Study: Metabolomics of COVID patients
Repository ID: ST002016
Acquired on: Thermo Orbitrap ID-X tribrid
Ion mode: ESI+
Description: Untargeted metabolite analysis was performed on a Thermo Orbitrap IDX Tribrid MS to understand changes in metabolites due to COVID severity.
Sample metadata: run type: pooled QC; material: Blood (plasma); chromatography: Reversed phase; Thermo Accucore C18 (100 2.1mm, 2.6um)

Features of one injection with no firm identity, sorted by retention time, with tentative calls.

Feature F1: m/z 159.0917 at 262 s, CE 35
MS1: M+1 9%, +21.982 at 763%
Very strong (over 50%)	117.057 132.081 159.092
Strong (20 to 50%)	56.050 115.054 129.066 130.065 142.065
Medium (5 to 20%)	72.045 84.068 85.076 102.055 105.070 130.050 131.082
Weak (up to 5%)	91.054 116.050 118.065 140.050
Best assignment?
Ion C10H11N2+, likely [M+H]+ of C10H10N2; structure open. (p = 0.86).
Peak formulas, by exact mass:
56.050 = C3H6N+
105.070 = C8H9+
115.054 = C9H7+
117.057 = C8H7N+•
130.065 = C9H8N+
132.081 = C9H10N+
142.065 = C10H8N+
159.092 = C10H11N2+ precursor
Candidates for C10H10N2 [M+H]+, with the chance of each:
40% 1,2,3,4-tetrahydropyrrolo[2,3-b]indole, c1ccc2c3c([nH]c2c1)NCC3
16% 3-(aziridin-2-yl)-1H-indole, c1ccc2c(C3CN3)c[nH]c2c1
44% not listed

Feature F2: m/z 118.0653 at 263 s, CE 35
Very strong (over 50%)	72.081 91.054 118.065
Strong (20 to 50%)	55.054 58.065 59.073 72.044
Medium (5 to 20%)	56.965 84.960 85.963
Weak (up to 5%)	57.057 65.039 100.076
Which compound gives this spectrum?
Tentative composition C8H8N+.

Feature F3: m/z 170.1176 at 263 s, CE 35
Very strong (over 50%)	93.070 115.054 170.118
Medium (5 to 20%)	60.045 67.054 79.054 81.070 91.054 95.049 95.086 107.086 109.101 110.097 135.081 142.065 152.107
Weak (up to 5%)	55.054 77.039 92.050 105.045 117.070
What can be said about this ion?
Ion C9H16NO2+, likely [M+H]+ of C9H15NO2; structure open. (p = 0.89) The spectrum may be mixed.
Peak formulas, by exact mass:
60.045 = C2H6NO+
67.054 = C5H7+
77.039 = C6H5+
79.054 = C6H7+
81.070 = C6H9+
91.054 = C7H7+
92.050 = C6H6N+
93.070 = C7H9+
95.049 = C6H7O+
95.086 = C7H11+
107.086 = C8H11+
109.101 = C8H13+
110.097 = C7H12N+
135.081 = C9H11O+
152.107 = C9H14NO+
170.118 = C9H16NO2+ precursor

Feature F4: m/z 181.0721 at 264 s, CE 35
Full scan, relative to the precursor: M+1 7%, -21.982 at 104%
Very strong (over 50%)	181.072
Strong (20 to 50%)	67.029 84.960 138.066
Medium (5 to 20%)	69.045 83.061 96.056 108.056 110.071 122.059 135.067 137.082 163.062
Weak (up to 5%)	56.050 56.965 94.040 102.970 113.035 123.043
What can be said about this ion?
The ion is C7H9N4O2+. Likely class: Imidazopyrimidines. (p = 1.00).
Peak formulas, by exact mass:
56.050 = C3H6N+
67.029 = C3H3N2+
69.045 = C3H5N2+
83.061 = C4H7N2+
96.056 = C4H6N3+
108.056 = C5H6N3+
110.071 = C5H8N3+
122.059 = C5H6N4+•
135.067 = C6H7N4+
137.082 = C6H9N4+
138.066 = C6H8N3O+
163.062 = C7H7N4O+
181.072 = C7H9N4O2+ precursor

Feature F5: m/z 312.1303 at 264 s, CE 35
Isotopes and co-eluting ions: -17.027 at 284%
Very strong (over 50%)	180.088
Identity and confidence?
[M+H]+ of C12H17N5O5, probably N2,N2-Dimethylguanosine, CN(C)c1nc2c(ncn2C2OC(CO)C(O)C2O)c(=O)[nH]1. Likely class: Purine nucleosides. (p = 0.87).
Peak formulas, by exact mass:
180.088 = C7H10N5O+ from *n1cnc2c(=O)[nH]c(N(C)C)nc21
Candidates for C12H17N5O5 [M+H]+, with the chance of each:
87% N2,N2-Dimethylguanosine, CN(C)c1nc2c(ncn2C2OC(CO)C(O)C2O)c(=O)[nH]1
13% not listed

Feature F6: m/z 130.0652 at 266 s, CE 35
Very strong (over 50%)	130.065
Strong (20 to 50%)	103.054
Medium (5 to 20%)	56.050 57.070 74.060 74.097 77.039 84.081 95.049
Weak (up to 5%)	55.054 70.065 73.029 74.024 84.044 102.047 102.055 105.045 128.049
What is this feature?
The ion is C9H8N+. The spectrum may be mixed.

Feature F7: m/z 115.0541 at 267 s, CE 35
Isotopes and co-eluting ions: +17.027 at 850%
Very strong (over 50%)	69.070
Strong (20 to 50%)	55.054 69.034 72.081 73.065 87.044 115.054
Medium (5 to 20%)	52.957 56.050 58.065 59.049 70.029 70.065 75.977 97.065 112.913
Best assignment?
Not annotated.

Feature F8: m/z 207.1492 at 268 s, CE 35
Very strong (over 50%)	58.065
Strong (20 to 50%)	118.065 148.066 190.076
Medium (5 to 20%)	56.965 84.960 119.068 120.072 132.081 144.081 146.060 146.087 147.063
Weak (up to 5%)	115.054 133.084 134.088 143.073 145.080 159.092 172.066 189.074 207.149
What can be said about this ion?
Ion C12H19N2O+, likely [M+H]+ of C12H18N2O; structure open. Much of the strong signal is not assigned to this ion. The spectrum may be mixed.

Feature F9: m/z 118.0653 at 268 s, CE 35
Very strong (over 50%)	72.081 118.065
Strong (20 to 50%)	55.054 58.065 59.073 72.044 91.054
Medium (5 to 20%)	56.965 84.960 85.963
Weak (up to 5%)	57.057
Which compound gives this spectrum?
Tentative composition C8H8N+.

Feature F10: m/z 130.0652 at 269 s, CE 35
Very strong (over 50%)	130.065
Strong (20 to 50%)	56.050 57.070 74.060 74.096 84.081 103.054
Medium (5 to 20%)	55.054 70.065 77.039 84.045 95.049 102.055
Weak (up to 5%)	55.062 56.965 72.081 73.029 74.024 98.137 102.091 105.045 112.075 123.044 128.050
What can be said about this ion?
The ion is C9H8N+. This scan alone may not settle the call. The spectrum may be mixed.

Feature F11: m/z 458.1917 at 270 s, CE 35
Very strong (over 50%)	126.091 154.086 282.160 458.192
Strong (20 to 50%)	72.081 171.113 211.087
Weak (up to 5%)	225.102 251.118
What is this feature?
Tentative composition C23H28N3O7+. (p = 0.52).
Peak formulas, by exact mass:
72.081 = C4H10N+
126.091 = C7H12NO+
154.086 = C8H12NO2+
171.113 = C8H15N2O2+
211.087 = C13H11N2O+
225.102 = C14H13N2O+
282.160 = C17H20N3O+
458.192 = C23H28N3O7+ precursor
Candidates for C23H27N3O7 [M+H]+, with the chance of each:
39% CN1CCN2c3ncc(OC4OC(C(=O)O)C(O)C(O)C4O)cc3Cc3ccccc3C2C1
61% not listed

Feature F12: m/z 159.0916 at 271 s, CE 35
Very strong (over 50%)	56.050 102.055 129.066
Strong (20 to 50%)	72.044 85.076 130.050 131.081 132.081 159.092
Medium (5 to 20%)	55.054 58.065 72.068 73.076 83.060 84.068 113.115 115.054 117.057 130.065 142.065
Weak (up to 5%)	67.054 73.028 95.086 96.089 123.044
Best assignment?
Ion C10H11N2+, likely [M+H]+ of C10H10N2; structure open. The spectrum may be mixed.

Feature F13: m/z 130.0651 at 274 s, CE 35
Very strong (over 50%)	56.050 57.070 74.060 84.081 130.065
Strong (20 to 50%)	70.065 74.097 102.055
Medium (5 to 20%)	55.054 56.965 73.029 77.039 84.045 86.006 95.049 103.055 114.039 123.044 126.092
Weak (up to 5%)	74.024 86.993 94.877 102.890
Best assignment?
The ion is C9H8N+. This scan alone may not settle the call.

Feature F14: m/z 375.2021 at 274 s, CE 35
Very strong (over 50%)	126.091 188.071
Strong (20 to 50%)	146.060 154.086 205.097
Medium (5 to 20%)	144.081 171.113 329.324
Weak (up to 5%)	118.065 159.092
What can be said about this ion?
Small ions: 171.113 C8H15N2O2+, 154.086 C8H12NO2+, 144.081 C10H10N+, 126.091 C7H12NO+.

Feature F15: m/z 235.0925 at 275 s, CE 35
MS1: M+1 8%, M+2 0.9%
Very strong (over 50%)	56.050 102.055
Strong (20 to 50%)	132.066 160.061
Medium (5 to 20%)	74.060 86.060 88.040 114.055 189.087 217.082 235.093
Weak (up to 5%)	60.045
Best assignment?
[M+H]+ of C8H14N2O6, probably Ethylenediaminetriacetic acid, O=C(O)CNCCN(CC(=O)O)CC(=O)O. Likely class: Carboxylic acids and derivatives. (p = 0.71).
Peak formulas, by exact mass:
56.050 = C3H6N+
74.060 = C3H8NO+
86.060 = C4H8NO+
88.040 = C3H6NO2+
102.055 = C4H8NO2+ from *CCNCC(=O)O
114.055 = C5H8NO2+
132.066 = C5H10NO3+
160.061 = C6H10NO4+ from *CCN(CC(=O)O)CC(=O)O
189.087 = C7H13N2O4+
217.082 = C8H13N2O5+
235.093 = C8H15N2O6+ precursor
Candidates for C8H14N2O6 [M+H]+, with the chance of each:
71% Ethylenediaminetriacetic acid, O=C(O)CNCCN(CC(=O)O)CC(=O)O
29% not listed

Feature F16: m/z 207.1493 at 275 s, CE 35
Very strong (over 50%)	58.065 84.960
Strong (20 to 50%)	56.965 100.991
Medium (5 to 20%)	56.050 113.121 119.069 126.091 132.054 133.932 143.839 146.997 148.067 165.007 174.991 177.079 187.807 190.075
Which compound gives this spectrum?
Ion C12H19N2O+, likely [M+H]+ of C12H18N2O; structure open. Much of the strong signal is not assigned to this ion.

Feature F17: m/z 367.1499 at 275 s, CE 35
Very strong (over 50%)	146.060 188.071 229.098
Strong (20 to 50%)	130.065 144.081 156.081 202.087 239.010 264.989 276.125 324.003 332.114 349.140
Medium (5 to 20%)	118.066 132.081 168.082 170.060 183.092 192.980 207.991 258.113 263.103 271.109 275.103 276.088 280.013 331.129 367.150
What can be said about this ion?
[M+H]+ of C17H22N2O7; best candidate, uncertain: 1-beta-D-Glucopyranosyl-L-tryptophan, NC(Cc1cn(C2OC(CO)C(O)C(O)C2O)c2ccccc12)C(=O)O. Likely class: Nucleoside and nucleotide analogues. (p = 0.67).
Peak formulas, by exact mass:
118.066 = C8H8N+
130.065 = C9H8N+
132.081 = C9H10N+
144.081 = C10H10N+
146.060 = C9H8NO+
156.081 = C11H10N+
168.082 = C12H10N+
170.060 = C11H8NO+
183.092 = C12H11N2+
188.071 = C11H10NO2+
202.087 = C12H12NO2+
229.098 = C13H13N2O2+
258.113 = C15H16NO3+
263.103 = C13H15N2O4+
275.103 = C14H15N2O4+
331.129 = C17H19N2O5+
349.140 = C17H21N2O6+
367.150 = C17H23N2O7+ precursor
Candidates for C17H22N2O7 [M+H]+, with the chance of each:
67% 1-beta-D-Glucopyranosyl-L-tryptophan, NC(Cc1cn(C2OC(CO)C(O)C(O)C2O)c2ccccc12)C(=O)O
9% Tryptophan 2-C-mannoside, NC(Cc1c(C2OC(CO)C(O)C(O)C2O)[nH]c2ccccc12)C(=O)O
24% not listed

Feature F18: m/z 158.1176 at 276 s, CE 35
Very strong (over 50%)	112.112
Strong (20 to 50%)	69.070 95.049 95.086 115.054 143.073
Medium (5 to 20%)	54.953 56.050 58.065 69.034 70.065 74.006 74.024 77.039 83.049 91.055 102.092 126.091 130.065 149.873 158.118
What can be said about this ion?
[M+H]+ of C8H15NO2; best candidate, uncertain: 2-aminooct-5-enoic acid, CCC=CCCC(N)C(=O)O. Likely class: Carboxylic acids and derivatives. (p = 0.55) The spectrum may be mixed.
Peak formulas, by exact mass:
56.050 = C3H6N+
58.065 = C3H8N+
69.034 = C4H5O+
69.070 = C5H9+
70.065 = C4H8N+
74.024 = C2H4NO2+
77.039 = C6H5+
83.049 = C5H7O+
91.055 = C7H7+
95.049 = C6H7O+
95.086 = C7H11+
102.092 = C5H12NO+
112.112 = C7H14N+
126.091 = C7H12NO+
158.118 = C8H16NO2+ precursor
Candidates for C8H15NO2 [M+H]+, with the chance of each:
55% 2-aminooct-5-enoic acid, CCC=CCCC(N)C(=O)O
5% 5-propylpyrrolidine-2-carboxylic acid, CCCC1CCC(C(=O)O)N1
4% 2-amino-6-methylhept-5-enoic acid, CC(C)=CCCC(N)C(=O)O
36% not listed

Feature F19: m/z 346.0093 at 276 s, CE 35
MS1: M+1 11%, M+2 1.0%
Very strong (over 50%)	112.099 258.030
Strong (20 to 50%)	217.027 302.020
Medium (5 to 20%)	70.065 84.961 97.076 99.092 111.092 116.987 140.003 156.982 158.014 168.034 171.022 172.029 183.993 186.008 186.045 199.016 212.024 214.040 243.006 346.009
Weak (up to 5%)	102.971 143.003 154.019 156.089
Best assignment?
Reads as iron adduct ion (FeC10H14N2O8+). This scan alone may not settle the call. (p = 0.81)
